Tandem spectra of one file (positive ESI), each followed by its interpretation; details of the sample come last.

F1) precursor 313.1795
93.0710 12 C7H9+
95.0837 11 C7H11+
105.0686 19 C8H9+
107.0842 16 C8H11+
123.0423 10 C7H7O2+
123.0798 25 C8H11O+
131.0841 12 C10H11+
135.0789 18 C9H11O+
143.0859 12 C11H11+
145.1024 11 C11H13+
147.0788 10 C10H11O+
157.1019 21 C12H13+
161.0951 20 C11H13O+
163.1130 16 C11H15O+
169.0997 17 C13H13+
171.0792 17 C12H11O+
173.0951 11 C12H13O+
183.1155 19 C14H15+
191.1037 10
192.0923 11
193.1012 10 C15H13+
194.1065 13
195.1152 11 C15H15+
197.0973 13 C14H13O+
197.1308 20 C15H17+
207.1167 27 C16H15+
209.1271 17
211.1099 18 C15H15O+
212.1183 10
225.1280 18 C16H17O+ (loss of C4H8O2)
229.1161 11
235.1076 10
267.1736 23 C19H23O+ (loss of CH2O2)
277.1529 16
295.1647 26
313.1787 100 C20H25O3+ precursor
Interpretation: Tentative composition C20H25O3+. Retention 747 s.

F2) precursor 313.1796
105.0694 28 C8H9+
107.0842 13 C8H11+
119.0861 17 C9H11+
123.0789 15 C8H11O+
143.0842 25 C11H11+
145.1027 19 C11H13+
147.1141 11
155.0865 15 C12H11+
161.1006 12
163.1107 19 C11H15O+
167.0863 13 C13H11+
169.0984 12
171.0785 27 C12H11O+
171.1156 11 C13H15+
173.0974 11 C12H13O+
179.0901 12
181.1007 10 C14H13+
183.1182 25 C14H15+
187.1103 11 C13H15O+
192.0913 14
193.0976 12
195.1165 22 C15H15+
197.0955 11 C14H13O+
197.1345 11
199.1126 11 C14H15O+
207.1189 33
211.1132 15 C15H15O+
225.1295 20 C16H17O+ (loss of C4H8O2)
235.1062 11
239.1787 16 C18H23+ (loss of C2H2O3)
249.1634 15 C19H21+ (loss of CH2O2 + H2O)
253.1219 23 C17H17O2+ (loss of C3H8O)
267.1716 30 C19H23O+ (loss of CH2O2)
277.1555 18 C20H21O+ (loss of 2 H2O)
295.1654 26 C20H23O2+ (loss of H2O)
313.1780 100 C20H25O3+ precursor
Interpretation: Tentative composition C20H25O3+. Retention 748 s.

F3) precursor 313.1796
93.0686 15 C7H9+
105.0690 17 C8H9+
109.1020 13 C8H13+
119.0868 13 C9H11+
121.0662 26 C8H9O+
123.0421 18 C7H7O2+
123.0778 24
131.0845 14 C10H11+
145.1003 15 C11H13+
147.1200 19
155.0854 20 C12H11+
157.1003 16 C12H13+
159.0802 19 C11H11O+
163.1135 31
169.0994 14 C13H13+
171.0824 38
173.0943 20 C12H13O+
179.0834 14 C14H11+
181.0960 14
183.1151 18 C14H15+
191.1063 21 C12H15O2+
192.0887 14
195.1179 19 C15H15+
197.1298 24 C15H17+
207.1154 41 C16H15+
211.1112 36 C15H15O+
212.1231 17
224.1202 13
225.1234 35
227.1037 16 C15H15O2+ (loss of C5H10O)
249.1620 13 C19H21+ (loss of CH2O2 + H2O)
267.1689 37
277.1523 20
285.1813 13 C19H25O2+ (loss of CO)
295.1701 36 C20H23O2+ (loss of H2O)
313.1780 100 C20H25O3+ precursor
Interpretation: Tentative composition C20H25O3+. Retention 748 s.

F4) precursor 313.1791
105.0675 12
119.0841 9 C9H11+
123.0804 27 C8H11O+
135.0819 8 C9H11O+
143.0874 14
145.1004 17 C11H13+
147.1144 8
155.0855 13 C12H11+
161.0958 9 C11H13O+
163.1122 14 C11H15O+
165.0701 9 C13H9+
169.0989 11 C13H13+
171.0799 18 C12H11O+
171.1151 8 C13H15+
173.0943 11 C12H13O+
179.0834 11 C14H11+
181.1020 14 C14H13+
183.1142 14
189.0897 11 C12H13O2+
189.1253 10 C13H17O+
191.1100 14
192.0922 10
195.1166 9 C15H15+
197.0951 12 C14H13O+
197.1309 16 C15H17+
199.1090 11 C14H15O+
207.1161 22 C16H15+
209.0940 8 C15H13O+
211.1090 13 C15H15O+
223.1110 12 C16H15O+ (loss of C4H10O2)
225.1250 28 C16H17O+ (loss of C4H8O2)
249.1648 10 C19H21+ (loss of CH2O2 + H2O)
267.1714 28 C19H23O+ (loss of CH2O2)
277.1556 11 C20H21O+ (loss of 2 H2O)
295.1677 21 C20H23O2+ (loss of H2O)
313.1783 100 C20H25O3+ precursor
Interpretation: Tentative composition C20H25O3+. Retention 749 s.

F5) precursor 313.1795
93.0716 10 C7H9+
105.0719 12
107.0860 20 C8H11+
121.0663 12 C8H9O+
123.0793 16 C8H11O+
133.0993 9 C10H13+
145.1019 22 C11H13+
149.0621 9
155.0844 9 C12H11+
159.1185 8
161.0932 13
163.1109 13 C11H15O+
169.1008 11 C13H13+
171.0814 18 C12H11O+
173.0956 11 C12H13O+
183.1192 16
185.0975 13 C13H13O+
191.1075 8 C12H15O2+
192.0914 16
193.1026 15 C15H13+
194.1060 10
197.0961 14 C14H13O+
207.1151 37 C16H15+
211.1067 11
212.1164 14
215.1031 9
217.1088 8
217.1221 7 C14H17O2+ (loss of C6H8O)
225.1238 33
239.1771 13 C18H23+ (loss of C2H2O3)
249.1596 8
267.1685 16
277.1583 11 C20H21O+ (loss of 2 H2O)
285.1808 8
295.1678 22 C20H23O2+ (loss of H2O)
313.1770 100 C20H25O3+ precursor
Interpretation: Tentative composition C20H25O3+. Retention 749 s.

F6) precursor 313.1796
93.0739 10
105.0686 14 C8H9+
109.1016 13 C8H13+
119.0874 9
123.0788 21 C8H11O+
135.0792 10 C9H11O+
141.0693 11 C11H9+
143.0863 10 C11H11+
145.0988 13
147.1153 10 C11H15+
155.0853 13 C12H11+
157.1006 13 C12H13+
161.0981 14
163.1097 15 C11H15O+
169.1000 8 C13H13+
171.0786 32 C12H11O+
173.0966 11 C12H13O+
179.0811 12
183.1153 18 C14H15+
185.0954 11 C13H13O+
189.0917 8 C12H13O2+
191.1064 17 C12H15O2+
194.1071 9
197.1266 16
203.1089 9
207.1152 26 C16H15+
211.1144 14
212.1177 11
225.1289 11 C16H17O+ (loss of C4H8O2)
235.1101 10 C17H15O+ (loss of C3H10O2)
239.1796 14 C18H23+ (loss of C2H2O3)
253.1551 12
267.1761 24 C19H23O+ (loss of CH2O2)
285.1817 9 C19H25O2+ (loss of CO)
295.1701 23 C20H23O2+ (loss of H2O)
313.1776 100 C20H25O3+ precursor
Interpretation: C20H25O3+; most likely C20H24O3 as [M+H]+. No structure assigned. A better scan would help confirm this. Retention 750 s.

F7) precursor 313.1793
93.0767 13
95.0478 17 C6H7O+
95.0839 11 C7H11+
105.0731 11
107.0484 22 C7H7O+
109.1059 12
121.0654 14 C8H9O+
123.0827 15
135.0767 13
147.1194 10
153.0766 14
155.0816 17
159.1146 12 C12H15+
161.0958 23 C11H13O+
163.1124 25 C11H15O+
165.0691 11 C13H9+
169.0962 19
170.1077 12
171.0816 17 C12H11O+
181.0989 12 C14H13+
183.1121 13
191.1395 11
192.0840 12
193.1007 12 C15H13+
195.1136 12
197.1364 16
207.1167 29 C16H15+
209.1309 21 C16H17+
212.1181 16
224.1157 13
225.1261 25 C16H17O+ (loss of C4H8O2)
239.1888 13
251.1470 12
267.1739 24 C19H23O+ (loss of CH2O2)
295.1675 39 C20H23O2+ (loss of H2O)
313.1755 100 C20H25O3+ precursor
Interpretation: C20H25O3+; most likely C20H24O3 as [M+H]+. No structure assigned. Retention 751 s.

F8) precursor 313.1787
93.0689 14 C7H9+
105.0700 20 C8H9+
119.0854 14 C9H11+
121.0650 15 C8H9O+
121.1026 19 C9H13+
123.0753 10
131.0839 10 C10H11+
142.0856 12
143.0854 23 C11H11+
145.1086 17
147.0781 10
149.0599 18 C9H9O2+
155.0867 16 C12H11+
157.1066 16
163.1116 18 C11H15O+
171.0778 14
171.1083 11
173.0950 26 C12H13O+
175.0724 15
183.1140 10
184.1197 14
189.0937 16
191.1059 26 C12H15O2+
192.0920 25
194.1153 17
195.1188 18
207.1214 21
211.1117 15 C15H15O+
223.1035 10
225.1234 33
239.1864 11
249.1664 28
255.1742 12 C18H23O+ (loss of C2H2O2)
267.1711 18 C19H23O+ (loss of CH2O2)
295.1714 24 C20H23O2+ (loss of H2O)
313.1751 100
Interpretation: Tentative composition C20H25O3+. Retention 751 s.

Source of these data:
Organism: Euphorbia abdelkuri
Mass spectrometer: Maxis II q-TOF
Preparation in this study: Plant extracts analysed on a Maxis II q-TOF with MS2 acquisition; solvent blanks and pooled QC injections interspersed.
Data set: Various plant parts
Tags: Euphorbia, LC-MS
Repository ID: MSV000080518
